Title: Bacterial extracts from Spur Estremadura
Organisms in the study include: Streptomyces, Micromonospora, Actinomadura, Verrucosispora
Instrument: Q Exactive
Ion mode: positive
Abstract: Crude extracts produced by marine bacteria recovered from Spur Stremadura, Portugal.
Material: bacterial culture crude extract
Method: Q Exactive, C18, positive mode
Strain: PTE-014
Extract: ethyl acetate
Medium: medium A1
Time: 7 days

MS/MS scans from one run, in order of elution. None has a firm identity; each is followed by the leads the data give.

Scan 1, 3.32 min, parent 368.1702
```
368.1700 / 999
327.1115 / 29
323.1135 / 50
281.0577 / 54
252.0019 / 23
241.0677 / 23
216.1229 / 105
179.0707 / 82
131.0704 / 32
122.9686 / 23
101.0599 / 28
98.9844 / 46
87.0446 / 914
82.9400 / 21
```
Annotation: By mass alone: 87.0446 C4H7O2+. Tentative formulas, best first: C18H26NO7+, score 0.49; C16H27NNaO7+, score 0.10.

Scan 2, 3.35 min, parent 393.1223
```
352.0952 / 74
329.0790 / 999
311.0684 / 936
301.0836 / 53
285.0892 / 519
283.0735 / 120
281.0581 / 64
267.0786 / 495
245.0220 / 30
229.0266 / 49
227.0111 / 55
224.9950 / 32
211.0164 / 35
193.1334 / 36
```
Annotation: Likely iron adduct ion: FeC18H27NO5+. Estimated probability 0.68.

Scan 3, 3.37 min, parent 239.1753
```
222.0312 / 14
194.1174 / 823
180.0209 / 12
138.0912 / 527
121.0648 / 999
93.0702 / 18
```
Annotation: C13H23N2O2+; most likely C13H19NO2 as [M+NH4]+. No structure assigned. Likely class: Phenols. Estimated probability 0.87.
Ranked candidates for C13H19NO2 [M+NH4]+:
CCC(C)C(=O)NCCc1ccc(O)cc1: 0.13
C5:0 Tyramine, CCCCC(=O)NCCc1ccc(O)cc1: 0.08
N-[2-(4-hydroxyphenyl)ethyl]-3-methylbutanamide, CC(C)CC(=O)NCCc1ccc(O)cc1: 0.06
something else: 0.73
Annotated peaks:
194.1174: C11H16NO2+
138.0912: C8H12NO+
121.0648: C8H9O+

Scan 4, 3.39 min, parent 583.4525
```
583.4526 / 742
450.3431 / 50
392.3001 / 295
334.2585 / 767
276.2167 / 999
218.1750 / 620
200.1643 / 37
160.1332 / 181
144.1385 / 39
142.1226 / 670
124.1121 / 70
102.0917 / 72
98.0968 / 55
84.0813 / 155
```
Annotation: By mass alone: 124.1121 C8H14N+, 98.0968 C6H12N+, 84.0813 C5H10N+. Possible markers: 84.0813 (lysine or pipecolate immonium).

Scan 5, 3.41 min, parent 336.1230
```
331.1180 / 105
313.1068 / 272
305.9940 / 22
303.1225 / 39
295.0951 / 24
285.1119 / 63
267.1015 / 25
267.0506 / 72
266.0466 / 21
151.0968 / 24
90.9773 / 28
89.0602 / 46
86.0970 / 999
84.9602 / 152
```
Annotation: By mass alone: 86.0970 C5H12N+. Possible markers: 86.0970 (leucine or isoleucine immonium). Tentative formulas, best first: C20H18NO4+, score 0.38.

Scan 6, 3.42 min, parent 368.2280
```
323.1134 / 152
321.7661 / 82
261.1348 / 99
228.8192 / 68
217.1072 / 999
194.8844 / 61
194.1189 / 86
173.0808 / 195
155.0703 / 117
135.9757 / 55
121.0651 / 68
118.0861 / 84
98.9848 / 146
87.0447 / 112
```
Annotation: Tentative composition C16H34NO8+. This ion alone may not settle the call. Much of the strong signal is not assigned to this ion.

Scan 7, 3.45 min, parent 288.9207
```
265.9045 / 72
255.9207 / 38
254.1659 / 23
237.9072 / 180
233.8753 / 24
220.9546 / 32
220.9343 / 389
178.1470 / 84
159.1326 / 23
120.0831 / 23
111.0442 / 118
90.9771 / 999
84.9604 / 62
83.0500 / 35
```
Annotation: Likely inorganic or metal-containing ion. Estimated probability 0.80.

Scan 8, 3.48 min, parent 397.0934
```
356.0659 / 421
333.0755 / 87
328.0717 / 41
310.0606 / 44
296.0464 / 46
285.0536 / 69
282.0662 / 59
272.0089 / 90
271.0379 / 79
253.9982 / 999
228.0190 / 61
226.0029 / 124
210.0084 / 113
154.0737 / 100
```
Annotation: Likely iron adduct ion: FeC17H25O7+. Estimated probability 0.53.

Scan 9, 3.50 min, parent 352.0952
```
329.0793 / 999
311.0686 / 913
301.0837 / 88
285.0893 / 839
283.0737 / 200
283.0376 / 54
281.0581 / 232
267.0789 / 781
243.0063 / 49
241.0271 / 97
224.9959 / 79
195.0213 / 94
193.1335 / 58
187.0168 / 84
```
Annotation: Likely iron adduct ion: FeC14H22N3O4+. Estimated probability 0.89.

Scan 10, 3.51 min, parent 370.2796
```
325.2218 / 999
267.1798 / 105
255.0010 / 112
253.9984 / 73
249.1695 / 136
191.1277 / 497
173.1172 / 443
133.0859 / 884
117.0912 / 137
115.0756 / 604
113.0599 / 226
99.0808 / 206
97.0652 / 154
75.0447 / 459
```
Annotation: C17H40NO7+; most likely C17H36O7 as [M+NH4]+. No structure assigned. Estimated probability 0.78.
Annotated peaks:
325.2218: C15H33O7+
267.1798: C12H27O6+
191.1277: C9H19O4+
173.1172: C9H17O3+
133.0859: C6H13O3+
117.0912: C6H13O2+
115.0756: C6H11O2+
113.0599: C6H9O2+
99.0808: C6H11O+
97.0652: C6H9O+
75.0447: C3H7O2+

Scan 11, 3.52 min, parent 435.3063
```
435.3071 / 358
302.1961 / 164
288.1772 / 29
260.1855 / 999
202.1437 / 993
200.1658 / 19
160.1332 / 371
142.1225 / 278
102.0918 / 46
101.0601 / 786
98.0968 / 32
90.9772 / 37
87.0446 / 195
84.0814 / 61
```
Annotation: By mass alone: 87.0446 C4H7O2+, 84.0814 C5H10N+. Tentative formulas, best first: C21H43N2O7+, score 0.29.

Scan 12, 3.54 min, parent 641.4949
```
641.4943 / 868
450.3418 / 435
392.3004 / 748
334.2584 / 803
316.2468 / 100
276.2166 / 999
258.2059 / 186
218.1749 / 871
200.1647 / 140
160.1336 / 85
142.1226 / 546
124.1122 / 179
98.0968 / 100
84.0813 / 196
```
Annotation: Tentative composition C32H69N2O10+. Estimated probability 0.53.
Annotated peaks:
641.4943: C32H69N2O10+ (precursor)
450.3418: C23H48NO7+
392.3004: C20H42NO6+
334.2584: C17H36NO5+
316.2468: C17H34NO4+
276.2166: C14H30NO4+
258.2059: C14H28NO3+
218.1749: C11H24NO3+
200.1647: C11H22NO2+
160.1336: C8H18NO2+
142.1226: C8H16NO+
124.1122: C8H14N+
98.0968: C6H12N+
84.0813: C5H10N+

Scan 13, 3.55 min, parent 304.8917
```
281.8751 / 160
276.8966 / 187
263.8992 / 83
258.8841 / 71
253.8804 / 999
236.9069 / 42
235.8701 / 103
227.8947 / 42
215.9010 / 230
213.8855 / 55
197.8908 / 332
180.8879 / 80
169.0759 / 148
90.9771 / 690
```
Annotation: Likely inorganic or metal-containing ion. Estimated probability 0.80.

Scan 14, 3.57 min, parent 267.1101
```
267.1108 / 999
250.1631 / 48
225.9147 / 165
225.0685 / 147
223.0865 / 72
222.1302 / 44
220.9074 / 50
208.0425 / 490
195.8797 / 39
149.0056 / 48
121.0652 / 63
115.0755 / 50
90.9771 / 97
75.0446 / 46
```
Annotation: Tentative composition C14H16N2NaO2+. This scan alone may not settle the call.

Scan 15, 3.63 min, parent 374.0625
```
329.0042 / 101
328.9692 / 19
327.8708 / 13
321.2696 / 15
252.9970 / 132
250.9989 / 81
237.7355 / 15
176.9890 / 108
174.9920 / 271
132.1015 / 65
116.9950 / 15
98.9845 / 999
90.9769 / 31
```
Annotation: Mass differences fit C2H7N to 329.0042. Tentative formulas, best first: C12H18NNaO9P+, score 0.38.
